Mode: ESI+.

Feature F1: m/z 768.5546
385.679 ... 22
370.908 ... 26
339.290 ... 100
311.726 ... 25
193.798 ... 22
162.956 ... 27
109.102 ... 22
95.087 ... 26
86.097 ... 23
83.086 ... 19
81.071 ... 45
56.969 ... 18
Best ion formula, uncertain: C43H79NO8P+. Likely class: Glycerophospholipids. It comes off at 34.1 min. Energy setting: 30.
Peaks: 81.071 = C6H9+ | 83.086 = C6H11+ | 86.097 = C5H12N+ | 95.087 = C7H11+ | 109.102 = C8H13+ | 339.290 = C21H39O3+

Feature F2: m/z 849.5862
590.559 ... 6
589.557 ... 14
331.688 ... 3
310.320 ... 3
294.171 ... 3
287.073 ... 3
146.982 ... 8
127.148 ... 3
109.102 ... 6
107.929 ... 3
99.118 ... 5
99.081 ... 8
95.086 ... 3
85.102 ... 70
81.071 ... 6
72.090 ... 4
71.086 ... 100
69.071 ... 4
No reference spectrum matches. No confident formula. It comes off at 34.4 min. Energy setting: 30.

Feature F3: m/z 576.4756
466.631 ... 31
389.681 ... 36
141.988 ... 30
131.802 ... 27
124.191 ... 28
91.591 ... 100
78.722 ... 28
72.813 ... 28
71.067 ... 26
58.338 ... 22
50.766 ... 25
Ion formula C34H67KNO3+; adduct and structure open. Another ion of the same compound would help confirm this. Some main peaks are unassigned, so the spectrum may be mixed. It comes off at 34.5 min. Energy setting: 30.

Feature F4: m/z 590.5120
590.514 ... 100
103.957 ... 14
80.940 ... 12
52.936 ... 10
Ion formula C35H69NNaO4+; adduct and structure open. Another ion of the same compound would help confirm this. It comes off at 34.5 min. Energy setting: 30.

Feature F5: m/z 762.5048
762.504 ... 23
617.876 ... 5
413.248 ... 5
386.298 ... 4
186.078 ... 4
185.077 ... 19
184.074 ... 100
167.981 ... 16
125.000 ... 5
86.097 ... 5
Best ion formula, uncertain: C41H74NNaO8P+. It comes off at 35.3 min. Energy setting: 30.
Peaks: 86.097 = C5H12N+ | 413.248 = C29H33O2+ | 762.504 = C41H74NNaO8P+ precursor

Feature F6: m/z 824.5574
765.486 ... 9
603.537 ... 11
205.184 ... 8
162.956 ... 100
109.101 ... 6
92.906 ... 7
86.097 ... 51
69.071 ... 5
Tentatively the lipid PC 36:2 (C44H84NO8P, [M+K]+). It comes off at 35.3 min. Energy setting: 30.
Peaks: 69.071 = C5H9+ | 86.097 = C5H12N+ | 109.101 = C8H13+ | 162.956 = C2H5KO4P+ | 603.537 = C39H71O4+ | 765.486 = C41H75KO8P+ loss of C3H9N

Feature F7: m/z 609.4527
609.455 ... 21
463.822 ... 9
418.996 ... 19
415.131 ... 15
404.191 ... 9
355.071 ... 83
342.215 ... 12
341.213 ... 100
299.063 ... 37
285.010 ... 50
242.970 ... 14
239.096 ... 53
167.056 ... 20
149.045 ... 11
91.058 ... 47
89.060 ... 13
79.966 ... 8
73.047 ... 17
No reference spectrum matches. No confident formula. It comes off at 35.4 min. Energy setting: 30.

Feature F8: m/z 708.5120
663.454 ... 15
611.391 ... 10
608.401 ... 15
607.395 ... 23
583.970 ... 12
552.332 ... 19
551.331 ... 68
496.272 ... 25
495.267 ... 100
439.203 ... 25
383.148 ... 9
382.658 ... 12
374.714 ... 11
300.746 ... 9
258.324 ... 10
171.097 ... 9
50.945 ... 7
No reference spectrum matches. Formula candidates: C44H71NO4P+ (42% of fragment height). It comes off at 35.5 min. Energy setting: 30.

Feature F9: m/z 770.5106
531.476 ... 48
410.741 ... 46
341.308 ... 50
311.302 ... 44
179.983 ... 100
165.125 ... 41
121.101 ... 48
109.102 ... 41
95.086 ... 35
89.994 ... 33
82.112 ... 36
Likely the lipid PE 35:1 (C40H78NO8P, [M+K]+). Another ion of the same compound would help confirm this. The spectrum may be mixed. It comes off at 35.9 min. Energy setting: 30.
Peaks: 95.086 = C7H11+ | 109.102 = C8H13+ | 121.101 = C9H13+ | 179.983 = C2H8KNO4P+ | 341.308 = C24H39N+•

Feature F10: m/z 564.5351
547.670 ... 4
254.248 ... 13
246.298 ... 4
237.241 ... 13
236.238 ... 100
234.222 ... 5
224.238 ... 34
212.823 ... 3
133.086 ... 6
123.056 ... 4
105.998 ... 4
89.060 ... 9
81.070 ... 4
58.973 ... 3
C36H70NO3+; most likely C36H69NO3 as [M+H]+. No structure assigned. It comes off at 36.0 min. Energy setting: 30.
Peaks: 224.238 = C15H30N+ | 234.222 = C16H28N+ | 236.238 = C16H30N+ | 254.248 = C16H32NO+

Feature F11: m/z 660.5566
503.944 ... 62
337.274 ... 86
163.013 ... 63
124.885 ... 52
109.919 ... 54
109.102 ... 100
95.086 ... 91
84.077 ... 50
Best ion formula, uncertain: C41H74NO5+. It comes off at 36.1 min. Energy setting: 30.

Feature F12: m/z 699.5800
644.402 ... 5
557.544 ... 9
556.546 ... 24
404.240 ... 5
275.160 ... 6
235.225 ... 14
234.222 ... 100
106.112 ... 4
Best ion formula, uncertain: C40H80N2O5P+. Another ion of the same compound would help confirm this. It comes off at 36.3 min. Energy setting: 30.
Peaks: 234.222 = C16H28N+ | 556.546 = C38H70NO+

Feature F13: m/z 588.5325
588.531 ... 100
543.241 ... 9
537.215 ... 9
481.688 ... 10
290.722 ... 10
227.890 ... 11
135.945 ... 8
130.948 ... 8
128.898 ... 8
Ion formula C36H71NNaO3+; adduct and structure open. Another ion of the same compound would help confirm this. It comes off at 36.6 min. Energy setting: 30.

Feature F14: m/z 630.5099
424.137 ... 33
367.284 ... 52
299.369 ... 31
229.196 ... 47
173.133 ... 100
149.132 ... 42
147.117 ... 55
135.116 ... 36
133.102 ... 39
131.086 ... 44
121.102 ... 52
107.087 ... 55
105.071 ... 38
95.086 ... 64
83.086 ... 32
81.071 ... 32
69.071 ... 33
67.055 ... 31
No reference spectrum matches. No confident formula. It comes off at 36.7 min. Energy setting: 30.

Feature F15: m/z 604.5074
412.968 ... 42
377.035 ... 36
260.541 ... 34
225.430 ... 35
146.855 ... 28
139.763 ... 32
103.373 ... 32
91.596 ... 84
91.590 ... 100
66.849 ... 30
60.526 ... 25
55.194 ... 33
Ion formula C36H71KNO3+; adduct and structure open. Another ion of the same compound would help confirm this. Some main peaks are unassigned, so the spectrum may be mixed. It comes off at 36.7 min. Energy setting: 30.

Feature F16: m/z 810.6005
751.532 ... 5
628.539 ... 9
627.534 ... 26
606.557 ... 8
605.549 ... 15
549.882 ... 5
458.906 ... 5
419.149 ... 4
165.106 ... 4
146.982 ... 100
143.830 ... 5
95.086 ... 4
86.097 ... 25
Best ion formula, uncertain: C46H85NO8P+. Some main peaks are unassigned, so the spectrum may be mixed. It comes off at 36.7 min. Energy setting: 30.

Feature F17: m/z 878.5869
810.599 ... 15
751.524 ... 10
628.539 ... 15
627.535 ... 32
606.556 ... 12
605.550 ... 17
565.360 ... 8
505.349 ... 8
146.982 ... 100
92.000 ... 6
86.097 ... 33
Best ion formula, uncertain: C47H86NNaO10P+. Another ion of the same compound would help confirm this. It comes off at 36.8 min. Energy setting: 30.
Peaks: 86.097 = C5H12N+ | 146.982 = C2H5NaO4P+ | 605.550 = C37H74NaO4+

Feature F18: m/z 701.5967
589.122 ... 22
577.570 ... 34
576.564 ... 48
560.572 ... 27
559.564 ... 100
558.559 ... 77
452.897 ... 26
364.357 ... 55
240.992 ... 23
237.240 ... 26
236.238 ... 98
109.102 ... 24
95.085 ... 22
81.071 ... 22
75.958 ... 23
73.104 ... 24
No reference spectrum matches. No confident formula. It comes off at 37.1 min. Energy setting: 30.

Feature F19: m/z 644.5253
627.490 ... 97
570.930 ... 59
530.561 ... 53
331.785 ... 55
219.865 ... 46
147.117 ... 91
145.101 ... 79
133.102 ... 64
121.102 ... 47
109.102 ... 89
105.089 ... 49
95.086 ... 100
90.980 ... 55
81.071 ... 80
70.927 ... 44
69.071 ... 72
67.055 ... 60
Best ion formula, uncertain: C40H70NO5+. It comes off at 37.3 min. Energy setting: 30.
Peaks: 67.055 = C5H7+ | 69.071 = C5H9+ | 81.071 = C6H9+ | 95.086 = C7H11+ | 109.102 = C8H13+ | 121.102 = C9H13+ | 133.102 = C10H13+ | 145.101 = C11H13+ | 147.117 = C11H15+

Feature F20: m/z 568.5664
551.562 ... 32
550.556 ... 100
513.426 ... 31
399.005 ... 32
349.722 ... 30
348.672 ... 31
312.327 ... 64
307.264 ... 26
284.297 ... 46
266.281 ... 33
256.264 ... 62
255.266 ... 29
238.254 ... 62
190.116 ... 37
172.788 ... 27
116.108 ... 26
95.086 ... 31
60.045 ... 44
C36H74NO3+; most likely C36H73NO3 as [M+H]+. No structure assigned. It comes off at 37.7 min. Energy setting: 30.
Peaks: 60.045 = C2H6NO+ | 95.086 = C7H11+ | 238.254 = C16H32N+ | 256.264 = C16H34NO+ | 307.264 = C20H35O2+ | 312.327 = C20H42NO+ | 550.556 = C36H72NO2+ loss of H2O

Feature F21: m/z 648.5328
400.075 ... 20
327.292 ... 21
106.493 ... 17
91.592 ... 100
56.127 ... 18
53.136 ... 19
Best ion formula, uncertain: C38H75KNO4+. Another ion of the same compound would help confirm this. Some main peaks are unassigned, so the spectrum may be mixed. It comes off at 38.1 min. Energy setting: 30.

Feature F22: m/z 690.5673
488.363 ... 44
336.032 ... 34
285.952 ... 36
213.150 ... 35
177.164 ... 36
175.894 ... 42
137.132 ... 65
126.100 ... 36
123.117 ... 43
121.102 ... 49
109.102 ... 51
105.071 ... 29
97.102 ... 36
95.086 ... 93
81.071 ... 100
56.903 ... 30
Best ion formula, uncertain: C42H76NO6+. It comes off at 38.6 min. Energy setting: 30.
Peaks: 81.071 = C6H9+ | 95.086 = C7H11+ | 97.102 = C7H13+ | 105.071 = C8H9+ | 109.102 = C8H13+ | 121.102 = C9H13+ | 123.117 = C9H15+ | 137.132 = C10H17+ | 177.164 = C13H21+ | 213.150 = C12H21O3+

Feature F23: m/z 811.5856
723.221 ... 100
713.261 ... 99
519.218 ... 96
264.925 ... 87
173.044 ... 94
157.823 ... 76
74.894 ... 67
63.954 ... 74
Ion formula C48H84KO7+; adduct and structure open. Another ion of the same compound would help confirm this. Some main peaks are unassigned, so the spectrum may be mixed. It comes off at 39.1 min. Energy setting: 30.

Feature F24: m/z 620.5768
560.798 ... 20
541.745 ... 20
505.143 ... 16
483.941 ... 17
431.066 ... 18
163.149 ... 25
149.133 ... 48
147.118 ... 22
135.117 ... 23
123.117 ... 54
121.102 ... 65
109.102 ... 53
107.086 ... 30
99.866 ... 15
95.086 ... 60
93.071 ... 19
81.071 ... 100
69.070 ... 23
Best ion formula, uncertain: C43H74NO+. A better scan would help confirm this. It comes off at 40.0 min. Energy setting: 30.
Peaks: 69.070 = C5H9+ | 81.071 = C6H9+ | 93.071 = C7H9+ | 95.086 = C7H11+ | 107.086 = C8H11+ | 109.102 = C8H13+ | 121.102 = C9H13+ | 123.117 = C9H15+ | 135.117 = C10H15+ | 147.118 = C11H15+ | 149.133 = C11H17+ | 163.149 = C12H19+

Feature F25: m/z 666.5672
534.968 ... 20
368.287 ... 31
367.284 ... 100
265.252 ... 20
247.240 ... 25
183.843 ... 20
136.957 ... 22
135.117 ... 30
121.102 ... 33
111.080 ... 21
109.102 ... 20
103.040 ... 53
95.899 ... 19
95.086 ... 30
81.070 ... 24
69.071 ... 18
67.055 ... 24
Ion formula C40H76NO6+; adduct and structure open. It comes off at 40.1 min. Energy setting: 30.

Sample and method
Species named by the depositors: Reticulitermes speratus
Acquired on: Q Exactive
This injection: tissue: Secondary queen midgut content; organism: Reticulitermes speratus; sex: female; isolate: SQMC_MT548
Accession: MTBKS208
